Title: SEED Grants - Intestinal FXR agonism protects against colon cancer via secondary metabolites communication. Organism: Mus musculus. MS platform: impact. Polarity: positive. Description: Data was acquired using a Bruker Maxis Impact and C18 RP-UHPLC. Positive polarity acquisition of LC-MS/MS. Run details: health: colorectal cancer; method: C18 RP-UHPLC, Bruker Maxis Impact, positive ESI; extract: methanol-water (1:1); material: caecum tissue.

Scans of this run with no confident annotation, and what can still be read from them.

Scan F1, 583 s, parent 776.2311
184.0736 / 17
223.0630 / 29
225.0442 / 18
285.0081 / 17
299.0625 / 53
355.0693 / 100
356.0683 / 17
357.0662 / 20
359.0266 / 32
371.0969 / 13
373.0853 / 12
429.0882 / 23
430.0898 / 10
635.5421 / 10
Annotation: Reads as siloxane background ion.

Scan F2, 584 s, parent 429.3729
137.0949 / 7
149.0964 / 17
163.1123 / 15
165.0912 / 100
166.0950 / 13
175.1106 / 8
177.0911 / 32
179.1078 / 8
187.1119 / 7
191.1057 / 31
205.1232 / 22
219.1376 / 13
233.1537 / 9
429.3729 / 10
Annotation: C29H49O2+; most likely C29H48O2 as [M+H]+. No structure assigned. Class: Prenol lipids.
Chance of each structure for C29H48O2 [M+H]+: 30% C=C(C)CCCC(C)CCCC(C)CCCC1(C)CCc2c(C)c(O)c(C)c(C)c2O1; 3% C=C(C)C(CCC(C)CCCC(C)C)CCC1(C)CCc2c(C)c(O)c(C)c(C)c2O1; 67% not listed
Annotated peaks: 149.0964: C10H13O+; 163.1123: C11H15O+; 165.0912: C10H13O2+; 177.0911: C11H13O2+; 179.1078: C11H15O2+; 187.1119: C13H15O+; 205.1232: C13H17O2+; 219.1376: C14H19O2+; 233.1537: C15H21O2+; 429.3729: C29H49O2+ (precursor)

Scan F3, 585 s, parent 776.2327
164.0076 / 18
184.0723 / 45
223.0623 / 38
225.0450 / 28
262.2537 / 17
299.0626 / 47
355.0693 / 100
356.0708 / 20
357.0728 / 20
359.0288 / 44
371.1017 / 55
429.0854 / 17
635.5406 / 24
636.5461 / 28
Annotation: Reads as siloxane background ion. This scan alone may not settle the call.

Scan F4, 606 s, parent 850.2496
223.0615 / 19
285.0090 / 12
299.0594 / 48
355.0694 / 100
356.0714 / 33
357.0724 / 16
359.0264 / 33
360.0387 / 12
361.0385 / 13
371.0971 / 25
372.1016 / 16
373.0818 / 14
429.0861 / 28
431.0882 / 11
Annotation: Reads as siloxane background ion.

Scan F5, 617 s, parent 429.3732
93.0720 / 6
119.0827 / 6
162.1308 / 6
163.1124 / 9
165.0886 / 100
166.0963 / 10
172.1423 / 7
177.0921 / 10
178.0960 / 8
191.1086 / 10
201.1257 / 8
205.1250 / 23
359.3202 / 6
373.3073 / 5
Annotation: Tentative composition C29H49O2+. Much of the strong signal is not assigned to this ion.

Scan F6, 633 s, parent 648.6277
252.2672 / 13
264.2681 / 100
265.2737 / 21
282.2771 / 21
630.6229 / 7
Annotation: Tentative composition C42H82NO3+. Class: Sphingolipids. This scan alone may not settle the call.
Annotated peaks: 264.2681: C18H34N+

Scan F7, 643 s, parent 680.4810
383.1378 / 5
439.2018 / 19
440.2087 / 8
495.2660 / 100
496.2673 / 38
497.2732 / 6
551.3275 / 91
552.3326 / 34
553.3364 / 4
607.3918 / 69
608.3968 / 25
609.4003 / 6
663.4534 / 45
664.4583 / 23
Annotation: Likely Tris(2,4-di-tert-butylphenyl)phosphate, CC(C)(C)c1ccc(OP(=O)(Oc2ccc(C(C)(C)C)cc2C(C)(C)C)Oc2ccc(C(C)(C)C)cc2C(C)(C)C)c(C(C)(C)C)c1 (C42H63O4P, [M+NH4]+). Class: Organic phosphoric acids and derivatives.
Chance of each structure for C42H63O4P [M+NH4]+: 80% Tris(2,4-di-tert-butylphenyl)phosphate, CC(C)(C)c1ccc(OP(=O)(Oc2ccc(C(C)(C)C)cc2C(C)(C)C)Oc2ccc(C(C)(C)C)cc2C(C)(C)C)c(C(C)(C)C)c1; 20% not listed
Annotated peaks: 439.2018: C26H32O4P+; 495.2660: C30H40O4P+; 551.3275: C34H48O4P+; 607.3918: C38H56O4P+ loss of C4H11N; 663.4534: C42H64O4P+ loss of NH3

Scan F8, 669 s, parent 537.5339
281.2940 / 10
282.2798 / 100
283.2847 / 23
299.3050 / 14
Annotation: C34H69N2O2+; most likely C34H68N2O2 as [M+H]+. No structure assigned. This scan alone may not settle the call.
Chance of each structure for C34H68N2O2 [M+H]+: 45% N-[2-(hexadecanoylamino)ethyl]hexadecanamide, CCCCCCCCCCCCCCCC(=O)NCCNC(=O)CCCCCCCCCCCCCCC; 55% not listed
Annotated peaks: 282.2798: C18H36NO+; 299.3050: C18H39N2O+

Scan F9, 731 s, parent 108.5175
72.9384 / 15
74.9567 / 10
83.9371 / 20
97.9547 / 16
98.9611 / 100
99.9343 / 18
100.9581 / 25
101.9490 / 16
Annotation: Reads as inorganic or metal-containing ion.

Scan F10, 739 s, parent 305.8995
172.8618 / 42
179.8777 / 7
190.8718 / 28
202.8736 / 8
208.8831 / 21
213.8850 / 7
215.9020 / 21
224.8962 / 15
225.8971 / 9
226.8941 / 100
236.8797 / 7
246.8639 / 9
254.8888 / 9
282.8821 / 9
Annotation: Reads as inorganic or metal-containing ion.

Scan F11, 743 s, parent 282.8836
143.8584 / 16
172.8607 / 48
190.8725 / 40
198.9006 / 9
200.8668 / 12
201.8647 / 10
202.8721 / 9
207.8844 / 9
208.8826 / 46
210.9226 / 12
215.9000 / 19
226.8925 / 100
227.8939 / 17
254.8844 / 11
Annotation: Reads as inorganic or metal-containing ion.

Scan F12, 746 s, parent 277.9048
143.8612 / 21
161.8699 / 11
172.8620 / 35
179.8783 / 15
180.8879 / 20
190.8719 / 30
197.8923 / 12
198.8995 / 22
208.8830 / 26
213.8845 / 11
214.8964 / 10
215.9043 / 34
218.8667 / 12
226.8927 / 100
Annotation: Reads as inorganic or metal-containing ion.

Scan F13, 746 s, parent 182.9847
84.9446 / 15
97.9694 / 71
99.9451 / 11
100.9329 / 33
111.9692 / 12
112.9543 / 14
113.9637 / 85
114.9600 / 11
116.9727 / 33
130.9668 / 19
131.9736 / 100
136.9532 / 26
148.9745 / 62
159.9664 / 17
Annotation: Reads as inorganic or metal-containing ion.
